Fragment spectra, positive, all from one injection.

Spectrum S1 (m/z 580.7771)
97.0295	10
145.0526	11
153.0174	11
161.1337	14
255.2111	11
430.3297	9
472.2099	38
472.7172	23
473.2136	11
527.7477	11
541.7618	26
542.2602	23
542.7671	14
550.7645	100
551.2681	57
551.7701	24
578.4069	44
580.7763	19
Precursor loses CH2O to 550.7645. By mass alone: 161.1337 C12H17+, 97.0295 C5H5O2+. RT = 4.2 min

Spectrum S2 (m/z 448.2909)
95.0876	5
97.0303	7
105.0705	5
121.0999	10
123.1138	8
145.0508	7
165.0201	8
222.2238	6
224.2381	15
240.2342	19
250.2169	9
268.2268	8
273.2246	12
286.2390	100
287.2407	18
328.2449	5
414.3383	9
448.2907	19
Precursor loses C6H10O5 to 286.2390. By mass alone: 105.0705 C8H9+. RT = 4.4 min

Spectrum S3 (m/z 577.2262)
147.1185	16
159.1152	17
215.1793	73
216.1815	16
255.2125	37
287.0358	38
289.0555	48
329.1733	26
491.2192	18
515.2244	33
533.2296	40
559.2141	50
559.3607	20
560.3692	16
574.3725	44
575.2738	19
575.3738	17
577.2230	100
Best ion formula, uncertain: C27H38NaO12+. (p = 0.54). RT = 4.4 min.
Peak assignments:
- 577.2230 C27H38NaO12+ (precursor)
- 559.2141 C27H36NaO11+ (H2O lost)
- 515.2244 C26H36NaO9+ (CH2O3 lost)
- 329.1733 C18H26NaO4+
- 255.2125 C19H27+
- 147.1185 C11H15+

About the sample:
Organism: Solanum lycopersicum
Acquired on: maXis
Preparation in this study: Ethanol-water (19:1) extraction of frozen solid tomato; C18 reverse-phase UHPLC on Bruker maXis Impact, positive ESI, MS and MS/MS.
Sample metadata: material: tomato fruit; treatment: fresh; setting: Grocery Store; method: C18 reverse phase, positive ESI, maXis Impact; time: day 3; organic: yes; strain: cherry tomato; extract: ethanol-water (19:1)
Title: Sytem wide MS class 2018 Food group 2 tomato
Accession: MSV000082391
